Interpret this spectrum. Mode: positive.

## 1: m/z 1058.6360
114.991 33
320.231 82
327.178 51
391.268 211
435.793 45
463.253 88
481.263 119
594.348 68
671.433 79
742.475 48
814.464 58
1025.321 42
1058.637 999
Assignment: C52H89N7NaO14+; most likely C52H89N7O14 as [M+Na]+. No structure assigned. This scan alone may not settle the call. Estimated probability 0.80. Eluted at 332 s.
Fragment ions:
- 114.991 C4N2NaO+
- 1058.637 precursor

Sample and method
Organism or sample type: Bacillus subtilis
Instrument: Q Exactive
Strain: ALBA01
Treatment: pre-ST (never exposed to fungus)
Project: Bacillus-Fungus interaction IV
Repository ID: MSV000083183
